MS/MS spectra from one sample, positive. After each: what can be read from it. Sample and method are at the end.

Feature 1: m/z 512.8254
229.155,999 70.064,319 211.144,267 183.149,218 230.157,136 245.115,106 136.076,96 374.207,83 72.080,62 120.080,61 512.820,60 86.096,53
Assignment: Small ions: 136.076 C8H10NO+, 86.096 C5H12N+. Eluted at 8.0 min.

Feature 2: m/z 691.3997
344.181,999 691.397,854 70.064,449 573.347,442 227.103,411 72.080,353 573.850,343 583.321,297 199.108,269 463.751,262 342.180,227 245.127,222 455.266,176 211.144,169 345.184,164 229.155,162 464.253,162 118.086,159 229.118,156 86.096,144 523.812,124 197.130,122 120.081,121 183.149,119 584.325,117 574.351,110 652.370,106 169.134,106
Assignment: Small ions: 169.134 C9H17N2O+, 118.086 C5H12NO2+. Eluted at 8.0 min.

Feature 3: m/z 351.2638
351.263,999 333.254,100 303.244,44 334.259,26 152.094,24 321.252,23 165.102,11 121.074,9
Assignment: Tentative composition C20H35N2O3+. (p = 0.82). Eluted at 8.1 min.
Assigned peaks: 152.094 C8H12N2O+•; 165.102 C9H13N2O+; 303.244 C19H31N2O+ (loss of CH4O2); 333.254 C20H33N2O2+ (loss of H2O); 351.263 C20H35N2O3+ precursor

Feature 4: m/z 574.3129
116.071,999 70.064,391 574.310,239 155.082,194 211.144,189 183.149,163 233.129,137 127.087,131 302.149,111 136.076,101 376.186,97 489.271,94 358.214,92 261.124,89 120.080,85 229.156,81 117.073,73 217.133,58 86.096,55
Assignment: Small ions: 155.082 C7H11N2O2+, 136.076 C8H10NO+, 127.087 C6H11N2O+, 116.071 C5H10NO2+. Eluted at 8.1 min.

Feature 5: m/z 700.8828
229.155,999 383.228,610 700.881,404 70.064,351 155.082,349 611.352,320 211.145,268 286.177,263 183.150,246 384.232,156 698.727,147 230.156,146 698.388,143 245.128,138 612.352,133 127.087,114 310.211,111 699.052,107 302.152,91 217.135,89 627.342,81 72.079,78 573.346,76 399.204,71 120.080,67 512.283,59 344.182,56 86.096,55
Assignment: Small ions: 155.082 C7H11N2O2+, 127.087 C6H11N2O+, 86.096 C5H12N+. Eluted at 8.1 min.

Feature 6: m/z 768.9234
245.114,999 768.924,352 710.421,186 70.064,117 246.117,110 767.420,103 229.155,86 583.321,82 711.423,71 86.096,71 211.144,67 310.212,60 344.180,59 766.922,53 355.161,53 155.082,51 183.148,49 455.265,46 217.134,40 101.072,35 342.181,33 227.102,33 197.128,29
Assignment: Small ions: 155.082 C7H11N2O2+, 86.096 C5H12N+. Eluted at 8.1 min.

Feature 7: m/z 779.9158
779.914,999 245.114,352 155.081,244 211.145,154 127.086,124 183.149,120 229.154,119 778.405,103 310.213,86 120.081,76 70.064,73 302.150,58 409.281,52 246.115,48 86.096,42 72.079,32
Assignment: Small ions: 155.081 C7H11N2O2+, 86.096 C5H12N+. Eluted at 8.1 min.

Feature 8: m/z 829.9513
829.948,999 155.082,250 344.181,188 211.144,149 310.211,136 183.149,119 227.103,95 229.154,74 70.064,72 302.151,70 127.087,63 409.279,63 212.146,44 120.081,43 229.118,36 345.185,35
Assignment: Small ions: 155.082 C7H11N2O2+, 127.087 C6H11N2O+. Eluted at 8.4 min.

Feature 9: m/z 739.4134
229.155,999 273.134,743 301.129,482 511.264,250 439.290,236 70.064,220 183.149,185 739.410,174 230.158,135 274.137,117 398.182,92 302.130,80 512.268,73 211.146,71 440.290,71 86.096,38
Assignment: C37H55N8O8+; most likely C37H54N8O8 as [M+H]+. No structure assigned. (p = 0.84). Eluted at 8.7 min.
Assigned peaks: 229.155 C11H21N2O3+; 440.290 C26H38N3O3+; 739.410 C37H55N8O8+ precursor

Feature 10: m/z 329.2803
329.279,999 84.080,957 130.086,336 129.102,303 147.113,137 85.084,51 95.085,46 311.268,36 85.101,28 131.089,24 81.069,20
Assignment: [M+H]+ of C18H36N2O3; a weak lead is Lauroyl Lysine, CCCCCCCCCCCC(=O)NCCCCC(N)C(=O)O or something close to it. (p = 0.63). Eluted at 8.7 min.
Ranked candidates for C18H36N2O3 [M+H]+: Lauroyl Lysine, CCCCCCCCCCCC(=O)NCCCCC(N)C(=O)O, p=63%; Lys-C12:0, CCCCCCCCCCCC(=O)NC(CCCCN)C(=O)O, p=10%; not listed, p=27%
Assigned peaks: 84.080 C5H10N+; 95.085 C7H11+; 129.102 C6H13N2O+; 130.086 C6H12NO2+; 147.113 C6H15N2O2+; 329.279 C18H37N2O3+ precursor

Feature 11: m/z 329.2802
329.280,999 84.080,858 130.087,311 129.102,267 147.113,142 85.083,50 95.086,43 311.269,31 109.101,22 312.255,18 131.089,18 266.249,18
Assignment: [M+H]+ of C18H36N2O3; a weak lead is Lauroyl Lysine, CCCCCCCCCCCC(=O)NCCCCC(N)C(=O)O or something close to it. (p = 0.63). Eluted at 8.8 min.
Ranked candidates for C18H36N2O3 [M+H]+: Lauroyl Lysine, CCCCCCCCCCCC(=O)NCCCCC(N)C(=O)O, p=63%; Lys-C12:0, CCCCCCCCCCCC(=O)NC(CCCCN)C(=O)O, p=10%; not listed, p=27%
Assigned peaks: 84.080 C5H10N+; 95.086 C7H11+; 129.102 C6H13N2O+; 130.087 C6H12NO2+; 147.113 C6H15N2O2+; 329.280 C18H37N2O3+ precursor

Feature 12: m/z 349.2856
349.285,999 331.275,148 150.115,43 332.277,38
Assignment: C21H37N2O2+; most likely C21H36N2O2 as [M+H]+. No structure assigned. (p = 0.74). Eluted at 9.0 min.
Assigned peaks: 150.115 C9H14N2+•; 331.275 C21H35N2O+ (loss of H2O); 349.285 C21H37N2O2+ precursor

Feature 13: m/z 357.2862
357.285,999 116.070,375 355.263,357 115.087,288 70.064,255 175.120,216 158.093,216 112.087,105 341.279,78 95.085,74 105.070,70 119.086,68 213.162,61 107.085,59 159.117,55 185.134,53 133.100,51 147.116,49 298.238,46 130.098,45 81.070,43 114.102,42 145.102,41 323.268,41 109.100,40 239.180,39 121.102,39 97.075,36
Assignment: [M+H]+ of C18H36N4O3; probably Arg-C12:0, CCCCCCCCCCCC(=O)NC(CCCNC(=N)N)C(=O)O or a near isomer. (p = 0.79). Eluted at 9.0 min.
Ranked candidates for C18H36N4O3 [M+H]+: Arg-C12:0, CCCCCCCCCCCC(=O)NC(CCCNC(=N)N)C(=O)O, p=18%; not listed, p=82%
Assigned peaks: 81.070 C6H9+; 95.085 C7H11+; 97.075 C5H9N2+; 105.070 C8H9+; 107.085 C8H11+; 112.087 C5H10N3+; 114.102 C5H12N3+; 115.087 C5H11N2O+; 116.070 C5H10NO2+; 119.086 C9H11+; 121.102 C9H13+; 130.098 C5H12N3O+; 133.100 C10H13+; 145.102 C11H13+; 147.116 C11H15+; 158.093 C6H12N3O2+; 159.117 C12H15+; 175.120 C6H15N4O2+; 298.238 C17H32NO3+ (loss of CH5N3); 357.285 C18H37N4O3+ precursor

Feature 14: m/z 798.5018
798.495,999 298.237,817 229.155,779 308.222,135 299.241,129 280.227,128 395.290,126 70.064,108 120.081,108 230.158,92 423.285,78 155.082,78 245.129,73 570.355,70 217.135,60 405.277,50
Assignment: Small ions: 155.082 C7H11N2O2+. Eluted at 9.4 min.

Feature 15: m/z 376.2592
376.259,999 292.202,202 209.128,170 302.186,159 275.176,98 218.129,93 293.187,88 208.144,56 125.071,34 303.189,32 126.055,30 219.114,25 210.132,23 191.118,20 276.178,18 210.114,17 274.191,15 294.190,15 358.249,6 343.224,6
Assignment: [M+H]+ of C21H33N3O3, probably CC(C)(C)C(=O)Nc1cc(NC(=O)C(C)(C)C)cc(NC(=O)C(C)(C)C)c1. Class: Benzene and substituted derivatives. (p = 0.71). Eluted at 9.5 min.
Ranked candidates for C21H33N3O3 [M+H]+: CC(C)(C)C(=O)Nc1cc(NC(=O)C(C)(C)C)cc(NC(=O)C(C)(C)C)c1, p=71%; not listed, p=29%
Assigned peaks: 125.071 C6H9N2O+; 126.055 C6H8NO2+; 191.118 C11H15N2O+; 208.144 C11H18N3O+; 209.128 C11H17N2O2+; 218.129 C12H16N3O+; 274.191 C16H24N3O+; 275.176 C16H23N2O2+ (piece *c1cc(NC(=O)C(C)(C)C)cc(NC(=O)C(C)(C)C)c1); 292.202 C16H26N3O2+ (piece *Nc1cc(NC(=O)C(C)(C)C)cc(NC(=O)C(C)(C)C)c1); 293.187 C16H25N2O3+ (loss of C5H9N); 302.186 C17H24N3O2+ (loss of C4H10O); 376.259 C21H34N3O3+ precursor

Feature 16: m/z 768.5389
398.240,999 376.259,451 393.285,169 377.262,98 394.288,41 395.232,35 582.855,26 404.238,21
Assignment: Tentatively CC(C)(C)C(=O)Nc1cc(NC(=O)C(C)(C)C)cc(NC(=O)C(C)(C)C)c1 (C21H33N3O3, [2M+NH4]+). Another ion of the same compound would help confirm this. (p = 0.56). Eluted at 9.6 min.
Assigned peaks: 376.259 C21H34N3O3+; 398.240 C18H32N5O5+

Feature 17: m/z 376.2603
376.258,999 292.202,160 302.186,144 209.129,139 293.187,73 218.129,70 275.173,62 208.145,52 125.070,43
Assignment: Tentatively CC(C)(C)C(=O)Nc1cc(NC(=O)C(C)(C)C)cc(NC(=O)C(C)(C)C)c1 (C21H33N3O3, [M+H]+). (p = 0.70). Eluted at 9.7 min.
Ranked candidates for C21H33N3O3 [M+H]+: CC(C)(C)C(=O)Nc1cc(NC(=O)C(C)(C)C)cc(NC(=O)C(C)(C)C)c1, p=70%; not listed, p=30%
Assigned peaks: 125.070 C6H9N2O+; 208.145 C11H18N3O+; 209.129 C11H17N2O2+; 218.129 C12H16N3O+; 292.202 C16H26N3O2+ (loss of C5H8O); 293.187 C16H25N2O3+ (loss of C5H9N); 302.186 C17H24N3O2+ (loss of C4H10O); 376.258 C21H34N3O3+ precursor

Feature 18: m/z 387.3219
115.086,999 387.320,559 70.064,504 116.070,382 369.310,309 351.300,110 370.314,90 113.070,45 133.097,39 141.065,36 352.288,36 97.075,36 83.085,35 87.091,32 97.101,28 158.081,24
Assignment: [M+H]+ of C21H42N2O4; a weak lead is 3-hydroxyhexadecanoyl ornithine, CCCCCCCCCCCCCC(O)CC(=O)NC(CCCN)C(=O)O or something close to it. (p = 0.56). Eluted at 10.2 min.
Ranked candidates for C21H42N2O4 [M+H]+: 3-hydroxyhexadecanoyl ornithine, CCCCCCCCCCCCCC(O)CC(=O)NC(CCCN)C(=O)O, p=56%; not listed, p=44%
Assigned peaks: 115.086 C5H11N2O+; 116.070 C5H10NO2+; 351.300 C21H39N2O2+ (loss of 2 H2O); 369.310 C21H41N2O3+ (loss of H2O); 387.320 C21H43N2O4+ precursor

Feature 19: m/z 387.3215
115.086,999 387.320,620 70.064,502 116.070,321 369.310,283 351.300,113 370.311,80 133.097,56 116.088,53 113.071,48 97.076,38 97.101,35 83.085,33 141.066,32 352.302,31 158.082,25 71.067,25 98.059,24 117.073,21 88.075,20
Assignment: [M+H]+ of C21H42N2O4; a weak lead is 3-hydroxyhexadecanoyl ornithine, CCCCCCCCCCCCCC(O)CC(=O)NC(CCCN)C(=O)O or something close to it. (p = 0.55). Eluted at 10.3 min.
Ranked candidates for C21H42N2O4 [M+H]+: 3-hydroxyhexadecanoyl ornithine, CCCCCCCCCCCCCC(O)CC(=O)NC(CCCN)C(=O)O, p=55%; not listed, p=45%
Assigned peaks: 113.071 C5H9N2O+; 115.086 C5H11N2O+; 116.070 C5H10NO2+; 133.097 C5H13N2O2+; 351.300 C21H39N2O2+ (loss of 2 H2O); 369.310 C21H41N2O3+ (loss of H2O); 387.320 C21H43N2O4+ precursor

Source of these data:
Organism or sample type: Burkholderia
MS platform: impact
Preparation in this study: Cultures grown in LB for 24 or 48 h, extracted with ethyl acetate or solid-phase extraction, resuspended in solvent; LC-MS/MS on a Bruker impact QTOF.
Medium: LB
Extract: solid-phase extraction
Strain: Burkholderia thailandensis E264
Time: 24 h
Project: Burkholderia trimethoprim LB
Keywords: Burkholderia, Trimethoprim
